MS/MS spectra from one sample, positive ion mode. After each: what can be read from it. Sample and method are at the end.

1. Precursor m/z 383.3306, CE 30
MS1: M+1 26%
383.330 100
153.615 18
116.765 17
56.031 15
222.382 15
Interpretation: Ion formula probably C27H43O+. A better scan would help confirm this. Retention time: 1402 s.

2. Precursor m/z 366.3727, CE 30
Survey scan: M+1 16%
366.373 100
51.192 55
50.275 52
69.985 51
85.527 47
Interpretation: Ion formula probably C24H48NO+. A better scan would help confirm this. Some main peaks are unassigned, so the spectrum may be mixed. Retention time: 1402 s.

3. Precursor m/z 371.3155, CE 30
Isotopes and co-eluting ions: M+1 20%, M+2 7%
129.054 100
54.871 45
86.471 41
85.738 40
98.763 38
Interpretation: Composition C22H43O4+; not identified further. A better scan would help confirm this. Some main peaks are unassigned, so the spectrum may be mixed. Retention time: 1402 s.

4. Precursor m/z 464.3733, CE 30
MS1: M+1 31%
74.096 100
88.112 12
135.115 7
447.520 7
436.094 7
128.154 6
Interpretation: Ion formula probably C28H50NO4+. Confidence 0.79. Retention time: 1402 s.
Peaks:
  74.096 = C4H12N+
  88.112 = C5H14N+
Possible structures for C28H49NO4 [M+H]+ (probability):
  CCCCNC(=O)CCC(C)C1CCC2C3C(O)CC4CC(O)CCC4(C)C3CC(O)C12C 0.06
  CCN(CC)C(=O)CCC(C)C1CCC2C3C(O)CC4CC(O)CCC4(C)C3CC(O)C12C 0.05
  CC(C)CNC(=O)CCC(C)C1CCC2C3C(O)C(O)C4CC(O)CCC4(C)C3CCC12C (in silico) 0.04
  something else 0.85

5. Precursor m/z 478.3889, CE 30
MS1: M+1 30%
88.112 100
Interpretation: Composition C29H52NO4+; not identified further. Class: Steroids and steroid derivatives. A better scan would help confirm this. Confidence 0.91. Retention time: 1402 s.
Peaks:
  88.112 = C5H14N+

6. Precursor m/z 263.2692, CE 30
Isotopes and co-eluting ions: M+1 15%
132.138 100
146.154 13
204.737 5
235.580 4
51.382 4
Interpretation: Ion formula probably C14H35N2O2+. Confidence 0.64. Retention time: 1403 s.
Peaks:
  132.138 = C7H18NO+
  146.154 = C8H20NO+

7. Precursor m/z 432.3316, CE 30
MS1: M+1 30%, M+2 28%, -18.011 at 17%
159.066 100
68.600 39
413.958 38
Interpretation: Ion formula probably C23H46NO6+. A better scan would help confirm this. Confidence 0.90. Retention time: 1401 s.
Peaks:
  159.066 = C7H11O4+

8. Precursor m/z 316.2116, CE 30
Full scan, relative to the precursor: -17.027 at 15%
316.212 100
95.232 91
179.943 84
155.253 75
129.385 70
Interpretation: Ion formula probably C16H30NO5+. A better scan would help confirm this. Some main peaks are unassigned, so the spectrum may be mixed. Retention time: 1402 s.

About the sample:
Source: Caenorhabditis elegans
Mass spectrometer: Thermo Orbitrap ID-X Tribrid
Study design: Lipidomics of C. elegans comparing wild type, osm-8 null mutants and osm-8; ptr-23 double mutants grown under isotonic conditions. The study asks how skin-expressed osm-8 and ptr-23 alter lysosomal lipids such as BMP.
Genotype: wild type
Time: day 1 adult
Material: whole worms (day 1 adults)
Method: positive mode lipidomics, C18
Medium: NGM plates with OP50, 51 mM NaCl
Study: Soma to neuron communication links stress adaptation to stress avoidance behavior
